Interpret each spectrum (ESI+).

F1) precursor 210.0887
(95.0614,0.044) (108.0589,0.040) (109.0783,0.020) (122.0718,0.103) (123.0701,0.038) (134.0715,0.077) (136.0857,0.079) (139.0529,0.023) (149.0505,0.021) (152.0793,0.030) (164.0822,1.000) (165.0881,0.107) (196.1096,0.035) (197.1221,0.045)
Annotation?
Likely formula C9H11N3O3 ([M+H]+, ion C9H12N3O3+). (p = 0.80). RT 3.2 min.
Peak assignments: 95.0614: C5H7N2+ (loss of C4H5NO3); 122.0718: C6H8N3+ (loss of C3H4O3); 134.0715: C7H8N3+ (loss of C2H4O3); 136.0857: C7H10N3+ (loss of C2H2O3); 164.0822: C8H10N3O+ (loss of CH2O2)
Ranked candidates for C9H11N3O3 [M+H]+: 0.19 4-pyrimidin-2-ylmorpholine-3-carboxylic acid, O=C(O)C1COCCN1c1ncccn1; 0.04 2-morpholin-4-ylpyrimidine-4-carboxylic acid, O=C(O)c1ccnc(N2CCOCC2)n1; 0.77 other

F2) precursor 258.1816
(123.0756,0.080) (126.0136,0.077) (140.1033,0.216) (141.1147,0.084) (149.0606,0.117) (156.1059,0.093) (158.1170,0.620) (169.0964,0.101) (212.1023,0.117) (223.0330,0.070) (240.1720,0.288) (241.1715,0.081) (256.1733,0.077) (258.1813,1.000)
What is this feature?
Neutral losses: H2O to 240.1720. No formula scored well. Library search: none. RT 3.2 min.

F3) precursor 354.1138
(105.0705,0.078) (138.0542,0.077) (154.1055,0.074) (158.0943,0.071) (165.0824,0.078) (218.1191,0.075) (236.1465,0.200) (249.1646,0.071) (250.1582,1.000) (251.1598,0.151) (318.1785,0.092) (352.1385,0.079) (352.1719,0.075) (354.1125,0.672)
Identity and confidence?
Low-mass fragments fit 105.0705 C8H9+. No formula scored well. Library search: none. RT 3.3 min.

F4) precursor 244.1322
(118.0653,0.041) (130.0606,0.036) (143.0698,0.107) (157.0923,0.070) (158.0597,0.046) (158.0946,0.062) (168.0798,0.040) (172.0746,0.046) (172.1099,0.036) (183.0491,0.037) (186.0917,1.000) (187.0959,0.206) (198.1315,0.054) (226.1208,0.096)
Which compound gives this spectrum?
Likely formula C15H17NO2 ([M+H]+, ion C15H18NO2+). Likely class: Quinolines and derivatives. (p = 0.89). RT 3.7 min.
Peak assignments: 118.0653: C8H8N+ (loss of C7H10O2); 158.0597: C10H8NO+ (loss of C5H10O); 172.0746: C11H10NO+ (loss of C4H8O); 186.0917: C12H12NO+ (loss of C3H6O); 226.1208: C15H16NO+ (loss of H2O)

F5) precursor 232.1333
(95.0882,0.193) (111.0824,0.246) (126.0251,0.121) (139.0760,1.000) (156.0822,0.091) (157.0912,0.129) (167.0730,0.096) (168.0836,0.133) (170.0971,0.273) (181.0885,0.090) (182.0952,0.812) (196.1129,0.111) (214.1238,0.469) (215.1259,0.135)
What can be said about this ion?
Ion formula probably C14H18NO2+. (p = 0.87). RT 4.3 min.
Peak assignments: 139.0760: C8H11O2+ (loss of C6H7N); 170.0971: C12H12N+ (loss of C2H6O2); 182.0952: C13H12N+ (loss of CH6O2); 196.1129: C14H14N+ (loss of 2 H2O); 214.1238: C14H16NO+ (loss of H2O)

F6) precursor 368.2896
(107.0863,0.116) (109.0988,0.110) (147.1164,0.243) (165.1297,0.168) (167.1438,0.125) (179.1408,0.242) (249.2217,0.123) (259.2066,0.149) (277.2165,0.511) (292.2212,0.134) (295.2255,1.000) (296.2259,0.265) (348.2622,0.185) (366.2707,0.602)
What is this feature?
Low-mass fragments fit 167.1438 C11H19O+, 107.0863 C8H11+. No formula scored well. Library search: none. RT 4.7 min.

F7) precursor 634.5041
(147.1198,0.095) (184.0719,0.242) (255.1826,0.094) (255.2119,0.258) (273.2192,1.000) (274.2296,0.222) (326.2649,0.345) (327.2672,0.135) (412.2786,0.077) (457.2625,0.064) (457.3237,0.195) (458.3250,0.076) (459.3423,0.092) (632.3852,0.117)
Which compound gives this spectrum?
Ion formula probably C38H68NO6+. (p = 0.60). RT 4.9 min.
Peak assignments: 255.2119: C19H27+; 273.2192: C19H29O+; 459.3423: C29H47O4+ (loss of C9H21NO2)

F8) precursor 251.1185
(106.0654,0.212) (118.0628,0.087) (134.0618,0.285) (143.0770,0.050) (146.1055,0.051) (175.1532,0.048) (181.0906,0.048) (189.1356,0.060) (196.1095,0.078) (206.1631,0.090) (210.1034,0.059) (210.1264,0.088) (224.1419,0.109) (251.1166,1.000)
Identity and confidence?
Low-mass fragments fit 106.0654 C7H8N+. No formula scored well. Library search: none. RT 4.9 min.

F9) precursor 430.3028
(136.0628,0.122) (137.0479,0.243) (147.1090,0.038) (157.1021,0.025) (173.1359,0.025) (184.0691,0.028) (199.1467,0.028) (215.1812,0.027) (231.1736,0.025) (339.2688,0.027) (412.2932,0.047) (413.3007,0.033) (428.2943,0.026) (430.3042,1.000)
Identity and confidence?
Neutral losses: H2O to 412.2932. No formula scored well. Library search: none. RT 5.0 min.

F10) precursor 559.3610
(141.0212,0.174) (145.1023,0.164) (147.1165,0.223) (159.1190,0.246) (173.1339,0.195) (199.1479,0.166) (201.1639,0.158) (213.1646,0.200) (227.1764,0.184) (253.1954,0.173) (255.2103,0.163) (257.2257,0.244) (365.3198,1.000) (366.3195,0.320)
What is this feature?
Ion formula probably C33H51O7+. Likely class: Steroids and steroid derivatives. (p = 0.87). RT 5.2 min.
Peak assignments: 145.1023: C11H13+; 147.1165: C11H15+; 199.1479: C15H19+; 201.1639: C15H21+; 213.1646: C16H21+; 253.1954: C19H25+; 255.2103: C19H27+; 257.2257: C19H29+; 365.3198: C27H41+ (loss of C6H10O7)

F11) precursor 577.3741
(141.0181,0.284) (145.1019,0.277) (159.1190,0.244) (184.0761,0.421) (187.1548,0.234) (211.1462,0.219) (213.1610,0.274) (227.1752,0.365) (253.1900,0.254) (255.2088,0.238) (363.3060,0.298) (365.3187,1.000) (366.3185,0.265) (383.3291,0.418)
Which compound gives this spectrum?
Low-mass fragments fit 145.1019 C11H13+. No formula scored well. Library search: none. RT 5.3 min.

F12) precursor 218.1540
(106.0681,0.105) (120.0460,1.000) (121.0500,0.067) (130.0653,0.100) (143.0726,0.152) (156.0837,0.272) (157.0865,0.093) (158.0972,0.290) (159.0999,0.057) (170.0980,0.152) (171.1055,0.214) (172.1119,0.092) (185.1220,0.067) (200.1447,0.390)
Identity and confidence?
The ion is C14H20NO+. A better scan would help confirm this. Much of the strong signal is not assigned to this ion. RT 5.3 min.

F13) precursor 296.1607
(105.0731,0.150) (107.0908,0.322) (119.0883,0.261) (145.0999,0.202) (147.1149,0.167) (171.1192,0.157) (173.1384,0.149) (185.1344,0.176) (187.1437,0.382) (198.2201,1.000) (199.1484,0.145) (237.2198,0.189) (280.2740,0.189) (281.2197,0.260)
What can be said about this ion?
The ion is C17H23NNaO2+. This ion alone may not settle the call. Much of the strong signal is not assigned to this ion. RT 5.3 min.

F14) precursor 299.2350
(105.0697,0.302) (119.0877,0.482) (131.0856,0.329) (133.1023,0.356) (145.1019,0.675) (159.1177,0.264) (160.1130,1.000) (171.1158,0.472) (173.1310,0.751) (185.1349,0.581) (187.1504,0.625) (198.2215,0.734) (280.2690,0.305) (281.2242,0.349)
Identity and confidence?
Ion formula probably C21H31O+. RT 5.3 min.

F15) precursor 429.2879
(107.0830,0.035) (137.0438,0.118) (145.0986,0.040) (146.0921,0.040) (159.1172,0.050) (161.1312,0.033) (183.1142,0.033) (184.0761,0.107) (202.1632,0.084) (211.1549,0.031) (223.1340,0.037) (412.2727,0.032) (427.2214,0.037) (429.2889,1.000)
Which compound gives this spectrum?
Low-mass fragments fit 159.1172 C12H15+. No formula scored well. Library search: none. RT 5.3 min.

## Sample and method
Source given for the study: animalia
Acquired on: maXis
Preparation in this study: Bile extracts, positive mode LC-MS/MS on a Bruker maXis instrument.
Material: bile
Method: positive mode LC-MS/MS, maXis
Data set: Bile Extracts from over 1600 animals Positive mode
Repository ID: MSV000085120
